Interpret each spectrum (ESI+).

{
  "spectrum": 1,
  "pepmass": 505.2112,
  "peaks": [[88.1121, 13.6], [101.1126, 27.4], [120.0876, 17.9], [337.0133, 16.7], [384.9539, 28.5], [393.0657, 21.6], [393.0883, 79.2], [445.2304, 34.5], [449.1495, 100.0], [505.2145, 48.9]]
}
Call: Precursor loses C4H8 to 449.1495. Fragments with one fitting formula: 88.1121 C5H14N+. RT = 0.9 min

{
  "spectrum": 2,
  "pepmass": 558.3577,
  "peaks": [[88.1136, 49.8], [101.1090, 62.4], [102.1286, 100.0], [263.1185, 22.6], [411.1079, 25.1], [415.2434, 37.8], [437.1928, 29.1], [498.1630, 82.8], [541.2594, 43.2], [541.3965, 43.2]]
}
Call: Fragments with one fitting formula: 102.1286 C6H16N+. RT = 0.9 min

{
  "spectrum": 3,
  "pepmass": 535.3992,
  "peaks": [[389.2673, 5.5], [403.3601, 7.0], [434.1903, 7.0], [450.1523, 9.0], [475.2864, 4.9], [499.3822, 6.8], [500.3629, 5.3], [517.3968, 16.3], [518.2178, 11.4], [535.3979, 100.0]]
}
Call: Ion formula probably C32H55O6+. Another ion of the same compound would help confirm this. RT = 1.0 min

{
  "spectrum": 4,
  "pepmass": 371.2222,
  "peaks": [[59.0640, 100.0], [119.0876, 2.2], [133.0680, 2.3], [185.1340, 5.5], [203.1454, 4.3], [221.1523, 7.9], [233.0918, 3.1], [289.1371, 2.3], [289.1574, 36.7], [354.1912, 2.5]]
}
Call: Ion formula probably C23H31O4+. Possibly formed in the source. RT = 1.1 min

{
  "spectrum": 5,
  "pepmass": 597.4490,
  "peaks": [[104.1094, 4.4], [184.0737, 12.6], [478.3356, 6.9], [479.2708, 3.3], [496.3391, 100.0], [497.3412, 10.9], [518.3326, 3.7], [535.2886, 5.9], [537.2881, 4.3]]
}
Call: The ion is C36H62NaO5+. Another ion of the same compound would help confirm this. Much of the strong signal is not assigned to this ion. RT = 1.6 min

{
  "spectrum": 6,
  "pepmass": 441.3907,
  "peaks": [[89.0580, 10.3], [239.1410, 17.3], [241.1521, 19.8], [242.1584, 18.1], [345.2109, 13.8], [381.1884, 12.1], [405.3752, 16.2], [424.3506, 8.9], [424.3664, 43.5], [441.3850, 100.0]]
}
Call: Precursor loses NH3 to 424.3664. RT = 2.1 min

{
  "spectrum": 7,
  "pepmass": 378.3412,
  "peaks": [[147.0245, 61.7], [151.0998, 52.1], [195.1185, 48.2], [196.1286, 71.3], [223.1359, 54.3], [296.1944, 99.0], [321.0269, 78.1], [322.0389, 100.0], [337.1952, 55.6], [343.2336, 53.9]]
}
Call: No annotation. RT = 2.2 min

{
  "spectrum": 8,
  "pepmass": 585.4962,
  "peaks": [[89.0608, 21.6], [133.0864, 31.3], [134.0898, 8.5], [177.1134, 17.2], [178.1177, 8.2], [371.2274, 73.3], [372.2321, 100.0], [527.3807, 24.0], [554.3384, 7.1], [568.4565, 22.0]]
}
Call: Fragments with one fitting formula: 133.0864 C6H13O3+, 89.0608 C4H9O2+. Often a marker: 133.0864 (polyethylene glycol unit), 89.0608 (polyethylene glycol unit); isomers are possible. RT = 2.3 min

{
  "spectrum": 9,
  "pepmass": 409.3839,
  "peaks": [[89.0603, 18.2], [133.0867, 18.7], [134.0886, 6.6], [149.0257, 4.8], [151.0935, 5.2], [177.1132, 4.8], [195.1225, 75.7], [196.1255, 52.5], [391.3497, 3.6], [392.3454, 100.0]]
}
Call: Fragments with one fitting formula: 133.0867 C6H13O3+, 89.0603 C4H9O2+. Often a marker: 133.0867 (polyethylene glycol unit), 89.0603 (polyethylene glycol unit); isomers are possible. RT = 2.6 min

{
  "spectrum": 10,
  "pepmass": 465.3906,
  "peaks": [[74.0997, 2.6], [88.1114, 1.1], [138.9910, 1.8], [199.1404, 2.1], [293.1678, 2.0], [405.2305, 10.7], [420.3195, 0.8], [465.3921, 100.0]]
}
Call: The ion is C27H54NaO4+. Another ion of the same compound would help confirm this. RT = 3.0 min

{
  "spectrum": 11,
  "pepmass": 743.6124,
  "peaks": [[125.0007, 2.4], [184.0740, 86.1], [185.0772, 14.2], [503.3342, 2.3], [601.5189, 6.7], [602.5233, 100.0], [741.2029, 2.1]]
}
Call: Candidate ion formulas, none certain: C42H83N2O8+ 0.12. RT = 6.5 min

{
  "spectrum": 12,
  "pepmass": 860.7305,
  "peaks": [[259.2071, 4.9, "C18H27O+"], [547.4725, 4.0, "C35H63O4+"], [549.4880, 15.9, "C35H65O4+"], [569.4434, 4.5, "C33H61O7+"], [571.4814, 4.2], [597.4827, 6.1], [807.6911, 4.1, "C53H91O5+"], [825.6970, 100.0, "C53H93O6+"], [843.7029, 5.9], [860.7326, 67.1, "C53H98NO7+ precursor"]]
}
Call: C53H98NO7+; most likely C53H94O7 as [M+NH4]+. No structure assigned. (p = 0.92). RT = 8.7 min

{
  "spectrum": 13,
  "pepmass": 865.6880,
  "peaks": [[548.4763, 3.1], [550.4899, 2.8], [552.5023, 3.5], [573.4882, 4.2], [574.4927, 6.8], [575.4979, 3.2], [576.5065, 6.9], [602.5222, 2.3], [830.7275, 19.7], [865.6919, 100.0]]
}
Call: The ion is C53H94NaO7+. Another ion of the same compound would help confirm this. RT = 9.1 min

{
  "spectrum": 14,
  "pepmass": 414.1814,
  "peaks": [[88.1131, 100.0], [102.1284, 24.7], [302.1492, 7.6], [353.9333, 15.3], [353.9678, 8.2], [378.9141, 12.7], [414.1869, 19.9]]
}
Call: Fragments with one fitting formula: 102.1284 C6H16N+, 88.1131 C5H14N+. Candidate ion formulas, none certain: C25H24N3O3+ 0.15. RT = 9.6 min

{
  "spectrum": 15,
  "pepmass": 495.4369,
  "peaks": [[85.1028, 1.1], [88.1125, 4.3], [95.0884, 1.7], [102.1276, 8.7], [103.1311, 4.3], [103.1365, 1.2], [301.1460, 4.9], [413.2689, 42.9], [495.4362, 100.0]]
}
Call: Fragments with one fitting formula: 102.1276 C6H16N+, 88.1125 C5H14N+. RT = 9.8 min

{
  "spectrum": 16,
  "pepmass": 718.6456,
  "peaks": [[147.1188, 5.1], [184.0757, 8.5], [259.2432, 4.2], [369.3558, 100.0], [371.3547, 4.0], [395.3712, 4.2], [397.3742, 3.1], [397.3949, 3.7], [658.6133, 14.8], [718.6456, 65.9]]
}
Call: Ion formula probably C49H84NO2+. This scan alone may not settle the call. Much of the strong signal is not assigned to this ion. RT = 10.8 min

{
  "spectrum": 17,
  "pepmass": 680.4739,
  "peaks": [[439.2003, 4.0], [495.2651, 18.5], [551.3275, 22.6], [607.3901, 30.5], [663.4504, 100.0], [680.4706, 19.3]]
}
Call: The ion is C42H67NO4P+. RT = 12.1 min

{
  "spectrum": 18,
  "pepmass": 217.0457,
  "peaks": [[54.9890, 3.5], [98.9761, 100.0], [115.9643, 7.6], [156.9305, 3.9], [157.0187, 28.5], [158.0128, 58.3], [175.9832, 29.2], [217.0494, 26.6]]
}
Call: Probably not a sample metabolite as such: calcium adduct ion, CaC4H14N2O4Na+. (p = 0.58). RT = 12.4 min

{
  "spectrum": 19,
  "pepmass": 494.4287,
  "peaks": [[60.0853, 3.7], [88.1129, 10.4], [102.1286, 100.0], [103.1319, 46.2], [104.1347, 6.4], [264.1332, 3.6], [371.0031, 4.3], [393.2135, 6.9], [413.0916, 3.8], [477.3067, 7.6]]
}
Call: Fragments with one fitting formula: 102.1286 C6H16N+, 88.1129 C5H14N+. RT = 16.8 min

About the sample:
Run type: pooled QC
Method: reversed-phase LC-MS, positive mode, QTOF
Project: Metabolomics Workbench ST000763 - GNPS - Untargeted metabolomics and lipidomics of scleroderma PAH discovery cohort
